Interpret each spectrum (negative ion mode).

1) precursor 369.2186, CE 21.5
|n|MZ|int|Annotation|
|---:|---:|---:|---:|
|1|116.001|44||
|2|233.166|735|C14H21N2O-|
|3|295.181|1000|C19H23N2O- loss of C3H6O2|
ID: Ion formula probably C22H29N2O3-. Elutes at 1586 s.

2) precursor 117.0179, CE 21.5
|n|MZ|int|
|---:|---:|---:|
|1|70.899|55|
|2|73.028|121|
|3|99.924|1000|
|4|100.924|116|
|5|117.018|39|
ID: Likely inorganic or metal-containing ion. The spectrum may be mixed. Elutes at 1584 s.

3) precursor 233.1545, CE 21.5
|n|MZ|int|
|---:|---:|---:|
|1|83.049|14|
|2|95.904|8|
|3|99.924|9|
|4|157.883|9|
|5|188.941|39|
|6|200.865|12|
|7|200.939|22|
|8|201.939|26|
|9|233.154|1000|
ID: Likely inorganic or metal-containing ion. This scan alone may not settle the call. Elutes at 1586 s.

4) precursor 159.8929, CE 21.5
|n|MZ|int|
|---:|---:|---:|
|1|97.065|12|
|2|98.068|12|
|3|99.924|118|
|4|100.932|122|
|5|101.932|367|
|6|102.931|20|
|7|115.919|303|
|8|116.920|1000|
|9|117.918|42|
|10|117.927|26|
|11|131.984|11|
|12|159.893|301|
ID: Likely inorganic or metal-containing ion. The spectrum may be mixed. Elutes at 1586 s.

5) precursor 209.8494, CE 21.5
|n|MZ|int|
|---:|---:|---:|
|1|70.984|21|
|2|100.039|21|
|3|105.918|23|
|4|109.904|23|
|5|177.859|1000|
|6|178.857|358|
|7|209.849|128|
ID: Likely inorganic or metal-containing ion. This scan alone may not settle the call. Elutes at 1584 s.

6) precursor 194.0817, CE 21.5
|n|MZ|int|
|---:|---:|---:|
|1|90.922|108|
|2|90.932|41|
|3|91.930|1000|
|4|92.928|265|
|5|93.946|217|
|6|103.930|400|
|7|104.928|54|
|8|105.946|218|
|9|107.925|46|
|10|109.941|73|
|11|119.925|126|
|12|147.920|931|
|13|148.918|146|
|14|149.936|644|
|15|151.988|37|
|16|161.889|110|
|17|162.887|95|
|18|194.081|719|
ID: Likely inorganic or metal-containing ion. The spectrum may be mixed. Elutes at 1582 s.

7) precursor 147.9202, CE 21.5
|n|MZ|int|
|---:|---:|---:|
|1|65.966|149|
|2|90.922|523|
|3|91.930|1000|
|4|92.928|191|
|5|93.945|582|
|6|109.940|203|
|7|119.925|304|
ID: Likely inorganic or metal-containing ion. Elutes at 1582 s.

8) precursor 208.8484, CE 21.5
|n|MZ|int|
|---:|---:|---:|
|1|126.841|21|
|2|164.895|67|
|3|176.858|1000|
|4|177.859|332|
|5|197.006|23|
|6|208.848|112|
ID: Likely inorganic or metal-containing ion. Elutes at 1582 s.

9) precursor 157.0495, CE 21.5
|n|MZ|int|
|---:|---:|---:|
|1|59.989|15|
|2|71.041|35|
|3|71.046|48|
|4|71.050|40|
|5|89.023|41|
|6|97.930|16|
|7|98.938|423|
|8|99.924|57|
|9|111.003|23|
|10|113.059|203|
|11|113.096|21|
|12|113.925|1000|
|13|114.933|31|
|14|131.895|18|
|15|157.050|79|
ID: Likely inorganic or metal-containing ion. This scan alone may not settle the call. The spectrum may be mixed. Elutes at 1583 s.

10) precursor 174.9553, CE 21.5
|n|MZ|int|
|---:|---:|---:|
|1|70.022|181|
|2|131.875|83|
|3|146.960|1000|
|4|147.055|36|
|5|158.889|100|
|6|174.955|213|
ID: Likely inorganic or metal-containing ion. Elutes at 1585 s.

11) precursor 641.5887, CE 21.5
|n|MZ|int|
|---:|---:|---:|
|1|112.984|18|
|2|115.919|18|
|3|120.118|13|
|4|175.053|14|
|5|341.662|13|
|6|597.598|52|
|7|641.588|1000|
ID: Ion formula probably C43H77O3-. This scan alone may not settle the call. Elutes at 1585 s.

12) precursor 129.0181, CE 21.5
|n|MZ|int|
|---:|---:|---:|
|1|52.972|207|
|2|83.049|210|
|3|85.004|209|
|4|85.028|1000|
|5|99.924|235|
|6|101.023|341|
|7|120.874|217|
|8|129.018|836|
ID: Likely inorganic or metal-containing ion. This scan alone may not settle the call. The spectrum may be mixed. Elutes at 1582 s.

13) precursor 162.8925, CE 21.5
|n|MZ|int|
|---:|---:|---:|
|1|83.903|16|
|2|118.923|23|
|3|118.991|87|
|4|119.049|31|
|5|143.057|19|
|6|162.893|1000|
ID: Likely inorganic or metal-containing ion. This scan alone may not settle the call. Elutes at 1585 s.

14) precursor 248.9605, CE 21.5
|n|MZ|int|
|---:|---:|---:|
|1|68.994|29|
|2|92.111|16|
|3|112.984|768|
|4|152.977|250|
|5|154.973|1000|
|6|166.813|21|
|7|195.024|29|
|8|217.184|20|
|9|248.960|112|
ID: Likely inorganic or metal-containing ion. Elutes at 1583 s.

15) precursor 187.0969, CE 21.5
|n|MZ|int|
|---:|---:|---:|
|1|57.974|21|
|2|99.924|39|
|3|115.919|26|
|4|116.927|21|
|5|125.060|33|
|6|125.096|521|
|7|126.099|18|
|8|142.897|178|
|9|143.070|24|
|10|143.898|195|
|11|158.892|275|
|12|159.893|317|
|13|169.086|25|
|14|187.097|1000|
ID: Likely inorganic or metal-containing ion. This scan alone may not settle the call. Elutes at 1586 s.

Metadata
Organism: Solanum lycopersicum
MS platform: Thermo Q Exactive Plus Orbitrap
Strain: Moneymaker
Material: roots
Treatment: control (no waterlogging)
Method: C30 reversed phase, negative mode
Extract: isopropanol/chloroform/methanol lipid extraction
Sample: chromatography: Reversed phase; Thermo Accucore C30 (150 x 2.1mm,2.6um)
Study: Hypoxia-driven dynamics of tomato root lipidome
